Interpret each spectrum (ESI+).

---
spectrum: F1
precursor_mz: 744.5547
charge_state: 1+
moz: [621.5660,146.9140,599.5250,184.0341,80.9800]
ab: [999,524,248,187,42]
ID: Ion formula probably C41H79NO8P+. Retention 23.3 min.

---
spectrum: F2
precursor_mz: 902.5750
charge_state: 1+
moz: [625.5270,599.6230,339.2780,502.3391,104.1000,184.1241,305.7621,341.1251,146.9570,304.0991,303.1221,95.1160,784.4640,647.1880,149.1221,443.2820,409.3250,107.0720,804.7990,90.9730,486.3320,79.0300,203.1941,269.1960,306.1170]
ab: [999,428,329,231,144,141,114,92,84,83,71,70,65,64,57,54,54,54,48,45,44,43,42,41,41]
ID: Ion formula probably C47H85NO13P+. Class: Glycerophospholipids. Retention 23.3 min.
Assigned peaks: 486.3320 = C26H49NO5P+; 306.1170 = C12H20NO8+; 303.1221 = C17H19O5+

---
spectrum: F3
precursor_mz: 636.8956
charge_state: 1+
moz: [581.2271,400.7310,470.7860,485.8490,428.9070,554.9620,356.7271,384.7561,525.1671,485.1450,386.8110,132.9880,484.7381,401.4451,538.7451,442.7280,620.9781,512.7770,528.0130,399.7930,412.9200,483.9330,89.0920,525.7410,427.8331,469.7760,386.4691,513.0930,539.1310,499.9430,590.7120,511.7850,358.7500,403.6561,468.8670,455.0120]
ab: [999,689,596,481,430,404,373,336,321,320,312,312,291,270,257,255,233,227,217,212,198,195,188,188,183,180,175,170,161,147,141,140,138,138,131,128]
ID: Likely inorganic or metal-containing ion. Retention 23.3 min.

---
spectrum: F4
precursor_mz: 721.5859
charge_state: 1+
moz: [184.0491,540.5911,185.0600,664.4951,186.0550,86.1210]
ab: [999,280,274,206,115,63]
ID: Tentatively the lipid SM 34:0;O3 (C39H81N2O7P, [M+H]+). This scan alone may not settle the call. Retention 23.2 min.
Assigned peaks: 185.0600 = C12H9O2+

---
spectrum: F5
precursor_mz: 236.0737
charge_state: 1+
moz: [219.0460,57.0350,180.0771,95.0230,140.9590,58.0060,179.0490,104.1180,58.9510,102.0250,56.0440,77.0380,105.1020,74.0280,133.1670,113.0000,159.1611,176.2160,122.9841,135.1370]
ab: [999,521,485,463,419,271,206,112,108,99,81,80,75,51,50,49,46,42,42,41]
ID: Precursor loses NH3 to 219.0460. Retention 23.3 min.

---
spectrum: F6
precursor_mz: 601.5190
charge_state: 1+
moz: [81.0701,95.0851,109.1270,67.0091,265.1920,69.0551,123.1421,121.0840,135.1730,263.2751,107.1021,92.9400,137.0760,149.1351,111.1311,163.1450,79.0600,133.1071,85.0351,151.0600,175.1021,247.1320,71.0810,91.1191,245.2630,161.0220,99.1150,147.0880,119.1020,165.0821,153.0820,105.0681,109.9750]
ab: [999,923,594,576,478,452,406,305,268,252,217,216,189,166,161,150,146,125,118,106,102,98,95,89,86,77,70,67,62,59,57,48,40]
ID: Ion formula probably C39H69O4+. Retention 23.3 min.

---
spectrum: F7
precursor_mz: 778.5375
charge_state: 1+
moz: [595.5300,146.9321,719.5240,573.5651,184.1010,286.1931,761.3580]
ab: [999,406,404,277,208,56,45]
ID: Tentatively the lipid PC 36:6 (C44H76NO8P, [M+H]+). This scan alone may not settle the call. Retention 23.3 min.
Assigned peaks: 719.5240 = C42H74NO6P+•

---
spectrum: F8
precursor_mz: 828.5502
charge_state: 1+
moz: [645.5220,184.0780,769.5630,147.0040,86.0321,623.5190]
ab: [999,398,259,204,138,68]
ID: Tentatively the lipid PC 38:6 (C46H80NO8P, [M+Na]+). This scan alone may not settle the call. Retention 23.3 min.

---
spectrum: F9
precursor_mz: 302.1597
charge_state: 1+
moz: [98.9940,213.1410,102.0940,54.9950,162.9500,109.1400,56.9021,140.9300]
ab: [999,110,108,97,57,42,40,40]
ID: Ion formula probably C14H24NO6+. This scan alone may not settle the call. Retention 23.3 min.

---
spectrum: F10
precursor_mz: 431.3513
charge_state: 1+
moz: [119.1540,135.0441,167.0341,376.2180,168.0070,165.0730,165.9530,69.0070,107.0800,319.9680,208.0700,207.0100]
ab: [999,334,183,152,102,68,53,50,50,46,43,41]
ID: Ion formula probably C28H47O3+. This scan alone may not settle the call. Some main peaks are unassigned, so the spectrum may be mixed. Retention 23.3 min.

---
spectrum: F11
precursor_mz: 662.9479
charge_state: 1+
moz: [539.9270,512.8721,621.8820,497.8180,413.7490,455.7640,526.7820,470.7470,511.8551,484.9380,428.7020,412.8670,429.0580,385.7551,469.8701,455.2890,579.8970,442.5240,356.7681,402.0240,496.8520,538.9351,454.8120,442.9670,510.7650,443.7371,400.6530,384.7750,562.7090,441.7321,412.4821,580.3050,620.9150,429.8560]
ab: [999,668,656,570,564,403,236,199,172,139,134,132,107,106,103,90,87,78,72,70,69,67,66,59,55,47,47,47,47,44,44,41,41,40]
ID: Likely inorganic or metal-containing ion. Retention 23.2 min.

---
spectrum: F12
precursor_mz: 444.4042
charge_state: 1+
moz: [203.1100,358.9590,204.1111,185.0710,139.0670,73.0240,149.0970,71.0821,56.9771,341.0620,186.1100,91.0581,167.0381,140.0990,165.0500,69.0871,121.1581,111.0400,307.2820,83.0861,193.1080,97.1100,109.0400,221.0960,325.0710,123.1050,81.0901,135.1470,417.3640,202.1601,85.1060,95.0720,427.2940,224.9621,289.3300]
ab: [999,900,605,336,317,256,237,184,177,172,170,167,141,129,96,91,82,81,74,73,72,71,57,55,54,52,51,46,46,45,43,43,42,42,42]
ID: The ion is C26H54NO4+. This scan alone may not settle the call. Some main peaks are unassigned, so the spectrum may be mixed. Retention 23.3 min.

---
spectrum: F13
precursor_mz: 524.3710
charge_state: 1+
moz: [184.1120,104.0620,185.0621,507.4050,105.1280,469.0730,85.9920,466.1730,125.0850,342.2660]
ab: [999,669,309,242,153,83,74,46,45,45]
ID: Ion formula probably C26H55NO7P+. Retention 23.2 min.
Assigned peaks: 184.1120 = C13H14N+

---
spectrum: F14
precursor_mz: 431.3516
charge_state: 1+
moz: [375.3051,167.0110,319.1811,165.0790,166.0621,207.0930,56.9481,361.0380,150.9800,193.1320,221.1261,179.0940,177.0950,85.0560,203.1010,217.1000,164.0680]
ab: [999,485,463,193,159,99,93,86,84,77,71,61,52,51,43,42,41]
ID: Ion formula probably C28H47O3+. Retention 23.3 min.

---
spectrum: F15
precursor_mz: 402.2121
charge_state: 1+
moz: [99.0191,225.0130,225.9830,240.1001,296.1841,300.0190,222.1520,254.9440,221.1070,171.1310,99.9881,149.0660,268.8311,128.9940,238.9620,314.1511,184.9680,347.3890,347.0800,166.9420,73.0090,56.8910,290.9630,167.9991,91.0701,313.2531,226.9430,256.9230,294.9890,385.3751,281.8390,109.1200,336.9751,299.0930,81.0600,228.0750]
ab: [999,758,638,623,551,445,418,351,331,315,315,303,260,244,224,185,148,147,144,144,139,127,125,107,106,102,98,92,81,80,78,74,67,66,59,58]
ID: Ion formula probably C19H32NO8+. Some main peaks are unassigned, so the spectrum may be mixed. Retention 23.3 min.

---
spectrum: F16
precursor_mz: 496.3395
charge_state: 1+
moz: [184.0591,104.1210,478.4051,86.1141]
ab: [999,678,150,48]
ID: Ion formula probably C24H51NO7P+. Retention 23.3 min.
Assigned peaks: 184.0591 = C8H10NO4+

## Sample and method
Organism: Homo sapiens
MS platform: Orbitrap Eclipse
This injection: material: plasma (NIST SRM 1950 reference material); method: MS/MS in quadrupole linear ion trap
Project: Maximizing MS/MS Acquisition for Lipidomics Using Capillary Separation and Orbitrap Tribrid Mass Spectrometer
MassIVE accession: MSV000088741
